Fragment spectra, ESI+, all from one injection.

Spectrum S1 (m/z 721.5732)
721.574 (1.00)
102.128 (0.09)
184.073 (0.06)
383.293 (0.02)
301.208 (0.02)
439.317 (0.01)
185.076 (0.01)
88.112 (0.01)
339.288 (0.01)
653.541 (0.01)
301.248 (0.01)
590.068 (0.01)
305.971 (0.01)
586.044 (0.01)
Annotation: By mass alone: 102.128 C6H16N+, 88.112 C5H14N+. No formula scored well. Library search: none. tR 12.6 min. Collision energy 25.

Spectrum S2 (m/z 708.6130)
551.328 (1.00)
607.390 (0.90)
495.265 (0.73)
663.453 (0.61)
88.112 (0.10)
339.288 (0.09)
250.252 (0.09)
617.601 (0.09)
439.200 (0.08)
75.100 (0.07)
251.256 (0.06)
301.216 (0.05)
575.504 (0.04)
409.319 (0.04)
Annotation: Tentative composition C43H82NO6+. This spectrum alone may not be enough to confirm it. Much of the strong signal is not assigned to this ion. tR 12.7 min. Collision energy 25.

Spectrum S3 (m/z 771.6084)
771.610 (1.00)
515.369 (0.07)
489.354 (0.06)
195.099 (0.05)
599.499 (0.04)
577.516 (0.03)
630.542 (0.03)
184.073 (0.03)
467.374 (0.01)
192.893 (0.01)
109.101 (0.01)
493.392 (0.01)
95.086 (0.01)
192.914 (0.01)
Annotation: By mass alone: 109.101 C8H13+, 95.086 C7H11+. No formula scored well. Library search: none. tR 12.7 min. Collision energy 25.

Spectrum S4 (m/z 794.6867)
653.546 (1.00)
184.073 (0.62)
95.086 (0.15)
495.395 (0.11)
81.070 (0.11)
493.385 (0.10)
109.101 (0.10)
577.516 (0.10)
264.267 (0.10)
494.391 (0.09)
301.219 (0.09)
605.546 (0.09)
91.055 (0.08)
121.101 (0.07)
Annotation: By mass alone: 121.101 C9H13+, 109.101 C8H13+, 95.086 C7H11+, 91.055 C7H7+, 81.070 C6H9+. No formula scored well. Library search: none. tR 12.6 min. Collision energy 25.

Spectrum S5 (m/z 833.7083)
184.073 (1.00) C5H15NO4P+
86.097 (0.04)
125.000 (0.02)
Annotation: Probably SM 42:0;O3, C47H97N2O7P, as [M+H]+. Confidence 0.86. tR 12.4 min. Collision energy 25.

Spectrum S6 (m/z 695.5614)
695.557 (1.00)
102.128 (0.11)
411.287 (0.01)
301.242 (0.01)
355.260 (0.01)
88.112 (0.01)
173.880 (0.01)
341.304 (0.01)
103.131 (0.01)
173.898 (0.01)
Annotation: By mass alone: 102.128 C6H16N+, 88.112 C5H14N+. No formula scored well. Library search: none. tR 12.7 min. Collision energy 25.

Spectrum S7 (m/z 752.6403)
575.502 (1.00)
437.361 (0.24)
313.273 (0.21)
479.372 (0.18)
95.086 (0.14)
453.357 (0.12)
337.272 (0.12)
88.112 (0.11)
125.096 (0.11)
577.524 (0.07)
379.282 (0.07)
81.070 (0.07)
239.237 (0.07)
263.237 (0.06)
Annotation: By mass alone: 95.086 C7H11+, 88.112 C5H14N+, 81.070 C6H9+. No formula scored well. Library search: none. tR 12.5 min. Collision energy 25.

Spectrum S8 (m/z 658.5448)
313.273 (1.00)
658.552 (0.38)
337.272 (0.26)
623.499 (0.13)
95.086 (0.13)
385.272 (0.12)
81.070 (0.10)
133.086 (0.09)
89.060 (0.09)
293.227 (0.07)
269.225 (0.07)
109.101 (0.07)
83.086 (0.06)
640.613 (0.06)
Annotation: By mass alone: 109.101 C8H13+, 95.086 C7H11+, 89.060 C4H9O2+, 83.086 C6H11+, 81.070 C6H9+. No formula scored well. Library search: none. tR 12.4 min. Collision energy 25.

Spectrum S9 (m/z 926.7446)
95.086 (1.00) C7H11+
81.070 (0.96) C6H9+
293.211 (0.91) C18H29O3+
597.490 (0.82) C39H65O4+
599.502 (0.78) C39H67O4+
93.070 (0.70) C7H9+
121.101 (0.66) C9H13+
109.101 (0.66) C8H13+
88.113 (0.57)
337.276 (0.52) C21H37O3+
629.462 (0.51)
135.117 (0.45) C10H15+
79.055 (0.45) C6H7+
107.086 (0.41) C8H11+
Annotation: Tentative composition C57H100NO8+. This scan alone may not settle the call. Confidence 0.76. tR 12.6 min. Collision energy 25.

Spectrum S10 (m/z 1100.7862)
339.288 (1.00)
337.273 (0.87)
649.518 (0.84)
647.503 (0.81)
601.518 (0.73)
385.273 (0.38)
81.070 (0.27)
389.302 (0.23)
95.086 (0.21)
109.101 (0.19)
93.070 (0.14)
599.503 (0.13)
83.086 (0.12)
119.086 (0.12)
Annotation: By mass alone: 119.086 C9H11+, 109.101 C8H13+, 95.086 C7H11+, 93.070 C7H9+, 83.086 C6H11+, 81.070 C6H9+. No formula scored well. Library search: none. tR 12.5 min. Collision energy 25.

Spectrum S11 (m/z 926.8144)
293.210 (1.00)
629.470 (0.86)
599.503 (0.53) C39H67O4+
95.086 (0.51) C7H11+
81.070 (0.48) C6H9+
597.491 (0.34) C39H65O4+
109.101 (0.32) C8H13+
135.116 (0.26) C10H15+
601.514 (0.26)
93.070 (0.23) C7H9+
121.101 (0.23) C9H13+
337.273 (0.20) C21H37O3+
339.289 (0.19) C21H39O3+
123.117 (0.18) C9H15+
Annotation: Ion formula C59H108NO6+; adduct and structure open. Class: Glycerolipids. Confidence 0.92. tR 12.5 min. Collision energy 25.

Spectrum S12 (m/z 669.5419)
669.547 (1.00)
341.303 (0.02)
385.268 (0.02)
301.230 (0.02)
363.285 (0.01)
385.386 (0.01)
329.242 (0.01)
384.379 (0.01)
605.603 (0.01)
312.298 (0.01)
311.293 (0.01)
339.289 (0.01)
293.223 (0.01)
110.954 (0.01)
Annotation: Tentative composition C43H73O5+. This scan alone may not settle the call. tR 12.6 min. Collision energy 25.

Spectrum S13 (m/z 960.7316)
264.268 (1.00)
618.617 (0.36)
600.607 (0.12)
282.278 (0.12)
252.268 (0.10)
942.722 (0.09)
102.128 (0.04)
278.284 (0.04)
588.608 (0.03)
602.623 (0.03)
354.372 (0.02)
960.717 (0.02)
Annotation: Ion formula C53H102NO13+; adduct and structure open. tR 12.4 min. Collision energy 25.

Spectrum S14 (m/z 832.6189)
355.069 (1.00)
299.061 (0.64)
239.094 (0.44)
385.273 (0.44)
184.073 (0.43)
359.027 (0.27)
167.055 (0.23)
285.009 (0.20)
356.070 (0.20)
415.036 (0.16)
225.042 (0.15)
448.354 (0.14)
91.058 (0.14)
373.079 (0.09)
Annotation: Ion formula C49H87NO7P+; adduct and structure open. tR 12.5 min. Collision energy 25.

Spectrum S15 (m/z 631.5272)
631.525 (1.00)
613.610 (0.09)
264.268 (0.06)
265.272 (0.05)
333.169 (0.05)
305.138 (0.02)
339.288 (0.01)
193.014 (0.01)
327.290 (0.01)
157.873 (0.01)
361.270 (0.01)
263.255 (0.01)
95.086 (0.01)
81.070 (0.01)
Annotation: Ion formula C38H72NaO5+; adduct and structure open. Another ion of the same compound would help confirm this. tR 12.6 min. Collision energy 25.

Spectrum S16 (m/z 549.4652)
269.226 (1.00) C20H29+
549.473 (0.43) C38H61O2+ (precursor)
95.086 (0.37) C7H11+
93.070 (0.22) C7H9+
254.246 (0.22)
81.070 (0.20) C6H9+
255.251 (0.19)
213.164 (0.15) C16H21+
121.101 (0.13) C9H13+
83.086 (0.11) C6H11+
265.270 (0.10)
199.148 (0.10) C15H19+
119.085 (0.10) C9H11+
145.101 (0.09) C11H13+
Annotation: Tentatively VAE 18:2, CCCCCC=CCC=CCCCCCCCC(=O)OCC=C(C)C=CC=C(C)C=CC1=C(C)CCCC1(C)C or a related isomer (C38H60O2, [M+H]+). Confidence 0.59. tR 12.7 min. Collision energy 25.
Ranked candidates: VAE 18:2, CCCCCC=CCC=CCCCCCCCC(=O)OCC=C(C)C=CC=C(C)C=CC1=C(C)CCCC1(C)C as [M+H]+, p=59% | CCCCCCC(O)CC=CCCCCCCCC(=O)OCC=C(C)C=CC=C(C)C=CC1=C(C)CCCC1(C)C as [M+H-H2O]+, p=6% | CCCCCC=CCC=CCCCCCCC(CC=C(C)C=CC=C(C)C=CC1=C(C)CCCC1(C)C)C(=O)O as [M+H]+, p=4% | something else, p=31%

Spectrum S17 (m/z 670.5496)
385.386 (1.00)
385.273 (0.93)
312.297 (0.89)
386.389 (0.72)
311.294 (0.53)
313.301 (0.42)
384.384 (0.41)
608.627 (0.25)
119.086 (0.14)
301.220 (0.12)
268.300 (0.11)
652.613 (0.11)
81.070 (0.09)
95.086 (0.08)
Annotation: By mass alone: 119.086 C9H11+, 95.086 C7H11+, 81.070 C6H9+. No formula scored well. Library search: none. The spectrum may be mixed. tR 12.4 min. Collision energy 25.

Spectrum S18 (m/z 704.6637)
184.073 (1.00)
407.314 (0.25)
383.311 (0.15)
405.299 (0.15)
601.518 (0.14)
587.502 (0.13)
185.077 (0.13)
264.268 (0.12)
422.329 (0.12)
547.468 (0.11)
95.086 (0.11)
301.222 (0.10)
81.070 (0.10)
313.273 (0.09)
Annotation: By mass alone: 95.086 C7H11+, 81.070 C6H9+. No formula scored well. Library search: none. tR 12.4 min. Collision energy 25.

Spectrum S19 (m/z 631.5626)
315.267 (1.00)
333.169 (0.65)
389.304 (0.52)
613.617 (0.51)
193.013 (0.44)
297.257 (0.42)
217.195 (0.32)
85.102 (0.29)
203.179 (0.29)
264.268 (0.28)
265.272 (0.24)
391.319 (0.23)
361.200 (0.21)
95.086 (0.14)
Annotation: Ion formula C41H75O4+; adduct and structure open. This scan alone may not settle the call. The spectrum may be mixed. tR 12.6 min. Collision energy 25.

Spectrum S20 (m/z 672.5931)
385.272 (1.00)
311.236 (0.89) C22H31O+
264.267 (0.85)
293.225 (0.84)
85.102 (0.54) C6H13+
119.085 (0.42) C9H11+
133.101 (0.41) C10H13+
227.179 (0.40) C17H23+
121.101 (0.39) C9H13+
131.085 (0.36) C10H11+
91.055 (0.35) C7H7+
93.070 (0.35) C7H9+
171.117 (0.34) C13H15+
145.101 (0.34) C11H13+
Annotation: Ion formula C43H78NO4+; adduct and structure open. Class: Glycerolipids. Confidence 0.96. tR 12.6 min. Collision energy 25.

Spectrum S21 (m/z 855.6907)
672.625 (1.00) C42H83NNaO3+
796.617 (0.64) C44H88NNaO7P+ loss of C3H9N
855.695 (0.48) C47H97N2NaO7P+ (precursor)
86.097 (0.14) C5H12N+
146.982 (0.11) C2H5NaO4P+
184.073 (0.08)
650.643 (0.03)
812.566 (0.03)
672.514 (0.02)
Annotation: Probably SM 42:0;O3, C47H97N2O7P, as [M+Na]+. Another ion of the same compound would help confirm this. Confidence 0.76. tR 12.5 min. Collision energy 25.

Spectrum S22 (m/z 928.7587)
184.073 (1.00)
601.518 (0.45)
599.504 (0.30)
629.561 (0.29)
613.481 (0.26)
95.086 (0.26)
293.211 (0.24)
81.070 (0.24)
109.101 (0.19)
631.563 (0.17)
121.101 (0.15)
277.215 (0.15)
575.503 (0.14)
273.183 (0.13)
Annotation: By mass alone: 121.101 C9H13+, 109.101 C8H13+, 95.086 C7H11+, 81.070 C6H9+. No formula scored well. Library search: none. tR 12.4 min. Collision energy 25.

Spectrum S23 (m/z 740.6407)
467.372 (1.00) C28H51O5+
551.502 (0.37) C35H67O4+
599.503 (0.22)
109.101 (0.17) C8H13+
313.273 (0.14) C19H37O3+
95.086 (0.10) C7H11+
173.117 (0.09) C9H17O3+
395.351 (0.08) C25H47O3+
239.237 (0.07) C16H31O+
81.070 (0.07) C6H9+
83.086 (0.05) C6H11+
85.102 (0.04) C6H13+
123.117 (0.04) C9H15+
119.086 (0.03)
Annotation: Tentative composition C44H86NO7+. tR 12.6 min. Collision energy 25.

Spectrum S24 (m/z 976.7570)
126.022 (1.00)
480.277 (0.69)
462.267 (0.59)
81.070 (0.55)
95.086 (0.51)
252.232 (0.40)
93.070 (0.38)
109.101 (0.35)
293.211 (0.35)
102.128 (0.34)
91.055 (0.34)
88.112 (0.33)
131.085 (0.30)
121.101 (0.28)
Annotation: Tentative composition C54H104NO13+. What was isolated is the M+2 isotope of that ion. Confidence 0.65. tR 12.6 min. Collision energy 25.

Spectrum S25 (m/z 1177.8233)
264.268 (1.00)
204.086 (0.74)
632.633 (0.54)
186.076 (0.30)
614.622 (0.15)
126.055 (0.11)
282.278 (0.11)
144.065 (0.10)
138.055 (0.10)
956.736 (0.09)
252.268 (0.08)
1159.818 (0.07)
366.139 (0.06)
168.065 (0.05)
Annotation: Ion formula C62H117N2O18+; adduct and structure open. tR 12.6 min. Collision energy 25.

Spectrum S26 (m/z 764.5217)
623.502 (1.00)
102.128 (0.96) C6H16N+
640.600 (0.22)
95.086 (0.13) C7H11+
81.070 (0.13) C6H9+
91.055 (0.10) C7H7+
184.073 (0.09) C5H15NO4P+
109.101 (0.09) C8H13+
79.055 (0.08) C6H7+
131.085 (0.07) C10H11+
93.070 (0.07) C7H9+
313.273 (0.07)
83.086 (0.06) C6H11+
105.070 (0.06) C8H9+
Annotation: Ion formula C43H75NO8P+; adduct and structure open. Class: Glycerophospholipids. Confidence 0.99. The spectrum may be mixed. tR 12.5 min. Collision energy 25.

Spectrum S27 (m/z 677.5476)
677.547 (1.00) C43H74NaO4+ (precursor)
356.324 (0.12)
355.320 (0.10) C22H43O3+
301.243 (0.04)
287.235 (0.03) C18H32NaO+
333.170 (0.02)
109.101 (0.02) C8H13+
81.070 (0.02) C6H9+
203.180 (0.02) C15H23+
659.663 (0.02)
95.086 (0.02) C7H11+
362.278 (0.02)
85.101 (0.02) C6H13+
204.182 (0.02)
Annotation: Ion formula C43H74NaO4+; adduct and structure open. Class: Glycerolipids. Another ion of the same compound would help confirm this. Confidence 0.94. tR 12.6 min. Collision energy 25.

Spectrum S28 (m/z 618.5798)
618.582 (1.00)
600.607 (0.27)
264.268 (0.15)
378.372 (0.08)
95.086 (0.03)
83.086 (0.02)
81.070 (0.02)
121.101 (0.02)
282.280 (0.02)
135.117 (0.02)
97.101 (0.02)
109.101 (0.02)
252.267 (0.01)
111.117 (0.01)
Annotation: Ion formula C38H77NNaO3+; adduct and structure open. Another ion of the same compound would help confirm this. tR 12.6 min. Collision energy 25.

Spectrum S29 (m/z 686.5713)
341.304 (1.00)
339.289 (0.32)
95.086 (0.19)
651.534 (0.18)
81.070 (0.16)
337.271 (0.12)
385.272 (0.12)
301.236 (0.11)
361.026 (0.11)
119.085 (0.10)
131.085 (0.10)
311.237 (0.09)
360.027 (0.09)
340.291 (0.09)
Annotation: Ion formula C43H76NO5+; adduct and structure open. tR 12.5 min. Collision energy 25.

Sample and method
MS platform: Thermo Q Exactive Plus Orbitrap
Method: positive mode, reversed phase C18
Run type: pooled QC
Sample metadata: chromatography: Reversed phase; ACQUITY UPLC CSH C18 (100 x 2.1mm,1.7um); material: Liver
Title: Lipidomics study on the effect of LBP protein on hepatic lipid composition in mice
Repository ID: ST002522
